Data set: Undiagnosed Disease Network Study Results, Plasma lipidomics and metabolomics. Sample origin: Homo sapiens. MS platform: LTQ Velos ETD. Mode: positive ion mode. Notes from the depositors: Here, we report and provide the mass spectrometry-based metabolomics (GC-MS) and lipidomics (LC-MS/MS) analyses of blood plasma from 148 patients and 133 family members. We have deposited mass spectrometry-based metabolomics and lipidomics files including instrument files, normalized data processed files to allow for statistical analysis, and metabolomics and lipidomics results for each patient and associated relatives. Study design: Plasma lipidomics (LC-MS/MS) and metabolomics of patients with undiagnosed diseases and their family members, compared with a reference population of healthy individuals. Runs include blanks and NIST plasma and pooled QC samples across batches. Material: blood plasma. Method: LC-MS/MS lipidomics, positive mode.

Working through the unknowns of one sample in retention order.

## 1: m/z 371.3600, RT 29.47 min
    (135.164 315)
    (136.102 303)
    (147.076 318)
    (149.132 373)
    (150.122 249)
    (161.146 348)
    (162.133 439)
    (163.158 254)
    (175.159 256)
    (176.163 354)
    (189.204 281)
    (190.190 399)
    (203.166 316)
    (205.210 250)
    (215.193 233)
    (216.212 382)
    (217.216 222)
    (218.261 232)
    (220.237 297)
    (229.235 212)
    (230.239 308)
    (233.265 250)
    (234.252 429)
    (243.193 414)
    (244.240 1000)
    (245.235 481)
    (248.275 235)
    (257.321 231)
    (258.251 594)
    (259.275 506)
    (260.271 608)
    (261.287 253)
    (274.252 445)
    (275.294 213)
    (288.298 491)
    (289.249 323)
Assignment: Low-mass fragments fit 149.132 C11H17+, 147.076 C5H11N2O3+.

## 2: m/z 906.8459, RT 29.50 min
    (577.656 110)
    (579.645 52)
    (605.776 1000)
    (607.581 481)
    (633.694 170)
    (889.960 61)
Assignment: Best ion formula, uncertain: C57H112NO6+.

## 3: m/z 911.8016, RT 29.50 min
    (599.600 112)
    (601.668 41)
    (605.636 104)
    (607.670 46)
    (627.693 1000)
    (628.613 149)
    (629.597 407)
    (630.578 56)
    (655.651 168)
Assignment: The ion is C57H108NaO6+. A better scan would help confirm this.

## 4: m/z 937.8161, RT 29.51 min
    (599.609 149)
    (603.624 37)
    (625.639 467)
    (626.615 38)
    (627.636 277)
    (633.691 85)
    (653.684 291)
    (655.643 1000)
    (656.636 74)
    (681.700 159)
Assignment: The ion is C59H110NaO6+. A better scan would help confirm this.

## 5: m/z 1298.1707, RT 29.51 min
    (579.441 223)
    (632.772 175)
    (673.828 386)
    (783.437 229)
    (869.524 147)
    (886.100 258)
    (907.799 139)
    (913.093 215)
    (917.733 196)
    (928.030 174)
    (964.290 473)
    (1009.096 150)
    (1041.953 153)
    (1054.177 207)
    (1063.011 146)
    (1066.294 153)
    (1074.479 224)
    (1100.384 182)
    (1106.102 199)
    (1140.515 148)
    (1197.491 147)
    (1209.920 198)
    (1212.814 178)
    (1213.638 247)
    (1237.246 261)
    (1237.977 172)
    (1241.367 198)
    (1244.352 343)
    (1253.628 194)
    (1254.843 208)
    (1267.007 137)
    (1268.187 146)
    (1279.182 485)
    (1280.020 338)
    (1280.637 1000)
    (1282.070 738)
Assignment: The ion is C90H153O4+. Another ion of the same compound would help confirm this.

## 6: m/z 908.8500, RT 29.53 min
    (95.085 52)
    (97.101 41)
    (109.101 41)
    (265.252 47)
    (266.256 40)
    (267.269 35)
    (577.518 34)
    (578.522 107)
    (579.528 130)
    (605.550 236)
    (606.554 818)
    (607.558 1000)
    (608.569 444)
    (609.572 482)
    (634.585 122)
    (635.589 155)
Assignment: Best ion formula, uncertain: C57H112NO6+. What was isolated is the M+2 isotope of that ion.

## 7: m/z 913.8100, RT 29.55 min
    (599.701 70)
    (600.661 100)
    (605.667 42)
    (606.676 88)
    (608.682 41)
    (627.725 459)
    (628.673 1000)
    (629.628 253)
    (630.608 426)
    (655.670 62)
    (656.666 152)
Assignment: Best ion formula, uncertain: C57H108NaO6+. What was isolated is the M+2 isotope of that ion.

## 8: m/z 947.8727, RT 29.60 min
    (564.862 41)
    (575.648 183) "C41H83+"
    (576.664 195)
    (577.617 752)
    (578.612 557)
    (579.656 71) "C39H83N2+"
    (591.754 49)
    (603.709 64)
    (604.905 45)
    (606.689 46) "C42H88N+"
    (607.604 63)
    (620.812 41)
    (645.821 68)
    (646.841 97)
    (647.695 684)
    (648.703 934) "C44H90NO+"
    (649.731 349) "C44H93N2+"
    (650.701 388)
    (651.557 51) "C40H75O6+"
    (659.736 60)
    (660.682 45)
    (662.690 82)
    (673.722 881) "C47H93O+"
    (674.763 1000)
    (675.903 79)
    (676.926 77)
    (691.071 57)
    (817.319 50)
    (887.009 142)
    (887.952 413)
    (889.015 64)
    (912.385 66)
    (913.104 82)
    (929.136 99)
    (930.079 320)
    (931.034 363)
Assignment: Best ion formula, uncertain: C59H115N2O6+. A better scan would help confirm this.
